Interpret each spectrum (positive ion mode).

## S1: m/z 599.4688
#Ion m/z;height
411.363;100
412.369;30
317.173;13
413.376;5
Composition C38H63O5+; not identified further. A better scan would help confirm this. Observed at 9.0 min.

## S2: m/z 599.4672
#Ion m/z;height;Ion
411.363;100;C29H47O+
412.366;37;
317.169;17;
413.370;6;
Composition C38H63O5+; not identified further. A better scan would help confirm this. Observed at 9.0 min.

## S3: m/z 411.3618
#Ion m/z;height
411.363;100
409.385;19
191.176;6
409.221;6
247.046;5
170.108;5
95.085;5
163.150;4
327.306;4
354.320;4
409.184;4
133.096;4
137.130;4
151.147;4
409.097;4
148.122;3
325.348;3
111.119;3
Composition C29H47O+; not identified further. A better scan would help confirm this. Observed at 8.9 min.

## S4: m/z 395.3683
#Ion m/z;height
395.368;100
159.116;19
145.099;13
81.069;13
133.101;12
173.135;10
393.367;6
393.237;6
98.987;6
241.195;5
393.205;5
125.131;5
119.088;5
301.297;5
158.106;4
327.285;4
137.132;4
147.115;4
Composition C29H47+; not identified further. A better scan would help confirm this. Observed at 8.9 min.

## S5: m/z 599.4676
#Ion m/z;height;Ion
411.362;100;C29H47O+
412.363;31;
317.171;15;
411.317;5;
413.363;4;
Composition C38H63O5+; not identified further. A better scan would help confirm this. Observed at 9.0 min.

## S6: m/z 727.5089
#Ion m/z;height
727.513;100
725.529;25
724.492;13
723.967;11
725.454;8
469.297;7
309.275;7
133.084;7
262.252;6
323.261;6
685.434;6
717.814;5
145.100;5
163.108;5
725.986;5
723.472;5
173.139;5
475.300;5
Small ions: 173.139 C7H17N4O+, 163.108 C6H15N2O3+, 145.100 C11H13+. Observed at 9.0 min.

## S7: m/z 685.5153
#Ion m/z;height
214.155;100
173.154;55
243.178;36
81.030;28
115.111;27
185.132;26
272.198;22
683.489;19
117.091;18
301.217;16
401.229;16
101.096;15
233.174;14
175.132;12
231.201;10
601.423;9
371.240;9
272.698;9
Small ions: 173.154 C10H21O2+, 117.091 C6H13O2+, 115.111 C7H15O+, 101.096 C6H13O+. Observed at 8.9 min.

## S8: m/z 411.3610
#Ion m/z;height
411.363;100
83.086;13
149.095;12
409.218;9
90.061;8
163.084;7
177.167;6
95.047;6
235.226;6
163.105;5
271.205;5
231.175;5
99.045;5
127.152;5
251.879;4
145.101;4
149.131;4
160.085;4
Tentative composition C29H47O+. A better scan would help confirm this. Observed at 9.4 min.

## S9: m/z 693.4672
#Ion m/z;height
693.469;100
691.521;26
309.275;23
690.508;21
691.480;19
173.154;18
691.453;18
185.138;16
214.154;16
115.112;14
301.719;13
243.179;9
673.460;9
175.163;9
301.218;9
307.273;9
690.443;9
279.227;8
Mass differences fit HF to 673.460. Small ions: 115.112 C7H15O+. Observed at 8.9 min.

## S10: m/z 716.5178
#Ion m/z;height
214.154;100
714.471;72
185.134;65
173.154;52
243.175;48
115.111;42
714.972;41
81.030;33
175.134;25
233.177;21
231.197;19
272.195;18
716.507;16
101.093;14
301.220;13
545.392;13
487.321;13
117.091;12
Small ions: 173.154 C10H21O2+, 117.091 C6H13O2+, 115.111 C7H15O+. Observed at 9.0 min.

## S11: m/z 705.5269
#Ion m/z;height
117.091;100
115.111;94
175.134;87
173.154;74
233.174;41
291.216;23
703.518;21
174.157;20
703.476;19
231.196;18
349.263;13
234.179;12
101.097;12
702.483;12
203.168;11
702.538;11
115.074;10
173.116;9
Small ions: 173.154 C10H21O2+, 117.091 C6H13O2+, 115.111 C7H15O+. Observed at 9.1 min.

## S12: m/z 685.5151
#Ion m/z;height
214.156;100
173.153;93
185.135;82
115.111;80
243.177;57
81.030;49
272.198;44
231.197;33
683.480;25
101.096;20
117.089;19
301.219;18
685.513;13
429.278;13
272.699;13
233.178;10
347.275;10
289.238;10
Small ions: 173.153 C10H21O2+, 101.096 C6H13O+. Observed at 8.9 min.

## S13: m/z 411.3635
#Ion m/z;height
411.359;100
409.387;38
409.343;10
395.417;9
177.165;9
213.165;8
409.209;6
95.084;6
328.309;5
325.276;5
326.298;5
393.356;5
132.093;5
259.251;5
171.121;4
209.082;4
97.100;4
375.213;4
Tentative composition C29H47O+. A better scan would help confirm this. Observed at 9.0 min.

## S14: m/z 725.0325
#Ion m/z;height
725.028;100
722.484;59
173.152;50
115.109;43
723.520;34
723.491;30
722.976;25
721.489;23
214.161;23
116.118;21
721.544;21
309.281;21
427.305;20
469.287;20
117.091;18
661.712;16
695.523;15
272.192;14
Small ions: 117.091 C6H13O2+, 116.118 C5H14N3+. Observed at 9.1 min.

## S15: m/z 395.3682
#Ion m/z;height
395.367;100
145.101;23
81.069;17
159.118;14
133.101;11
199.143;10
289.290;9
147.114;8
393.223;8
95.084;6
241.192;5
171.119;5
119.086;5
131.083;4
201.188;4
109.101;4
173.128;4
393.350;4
Composition C29H47+; not identified further. A better scan would help confirm this. Observed at 9.1 min.

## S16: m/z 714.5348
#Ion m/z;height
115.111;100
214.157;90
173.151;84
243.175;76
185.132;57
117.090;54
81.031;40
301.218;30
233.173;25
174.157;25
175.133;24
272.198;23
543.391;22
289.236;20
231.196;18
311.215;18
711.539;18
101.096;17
Small ions: 101.096 C6H13O+. Observed at 9.1 min.

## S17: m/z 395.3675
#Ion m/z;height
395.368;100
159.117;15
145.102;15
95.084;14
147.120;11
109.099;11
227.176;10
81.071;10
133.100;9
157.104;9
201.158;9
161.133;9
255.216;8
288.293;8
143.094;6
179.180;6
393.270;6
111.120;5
Tentative composition C29H47+. Observed at 8.9 min.

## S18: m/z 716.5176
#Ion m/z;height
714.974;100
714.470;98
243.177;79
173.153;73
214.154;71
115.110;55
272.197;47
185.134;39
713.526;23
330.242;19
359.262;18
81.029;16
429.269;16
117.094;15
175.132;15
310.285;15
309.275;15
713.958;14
Small ions: 173.153 C10H21O2+. Observed at 9.0 min.

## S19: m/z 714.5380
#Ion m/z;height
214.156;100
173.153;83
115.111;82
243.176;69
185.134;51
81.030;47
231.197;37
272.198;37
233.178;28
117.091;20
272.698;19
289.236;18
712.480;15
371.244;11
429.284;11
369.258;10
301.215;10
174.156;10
Small ions: 173.153 C10H21O2+, 117.091 C6H13O2+. Observed at 9.1 min.

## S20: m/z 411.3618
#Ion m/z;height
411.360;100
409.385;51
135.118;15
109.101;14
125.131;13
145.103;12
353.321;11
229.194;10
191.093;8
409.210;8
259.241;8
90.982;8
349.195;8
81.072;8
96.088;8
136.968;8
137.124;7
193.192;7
Tentative composition C29H47O+. A better scan would help confirm this. Observed at 9.0 min.

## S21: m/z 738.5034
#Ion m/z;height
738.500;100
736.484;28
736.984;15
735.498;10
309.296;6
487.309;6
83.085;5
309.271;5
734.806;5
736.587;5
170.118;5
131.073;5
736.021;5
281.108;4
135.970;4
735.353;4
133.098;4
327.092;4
Small ions: 83.085 C6H11+. Observed at 9.9 min.

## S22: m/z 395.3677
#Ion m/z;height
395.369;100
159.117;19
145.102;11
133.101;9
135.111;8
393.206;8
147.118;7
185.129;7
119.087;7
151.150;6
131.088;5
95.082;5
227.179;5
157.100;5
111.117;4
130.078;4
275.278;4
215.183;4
Small ions: 159.117 C12H15+, 133.101 C10H13+, 111.117 C8H15+. Observed at 9.1 min.

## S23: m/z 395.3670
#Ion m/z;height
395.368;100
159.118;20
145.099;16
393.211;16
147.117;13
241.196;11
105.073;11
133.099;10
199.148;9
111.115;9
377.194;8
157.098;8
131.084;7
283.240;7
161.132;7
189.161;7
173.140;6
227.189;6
Tentative composition C29H47+. Observed at 9.0 min.

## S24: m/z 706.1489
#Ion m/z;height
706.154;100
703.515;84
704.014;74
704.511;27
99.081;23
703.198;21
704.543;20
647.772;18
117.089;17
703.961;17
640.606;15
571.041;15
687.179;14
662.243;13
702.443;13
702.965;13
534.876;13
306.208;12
Small ions: 99.081 C6H11O+. Observed at 9.9 min.

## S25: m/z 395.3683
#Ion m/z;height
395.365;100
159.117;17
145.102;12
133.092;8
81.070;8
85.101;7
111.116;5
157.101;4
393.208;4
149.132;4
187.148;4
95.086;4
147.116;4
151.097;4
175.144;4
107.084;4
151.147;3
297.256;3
Composition C29H47+; not identified further. A better scan would help confirm this. Observed at 9.1 min.
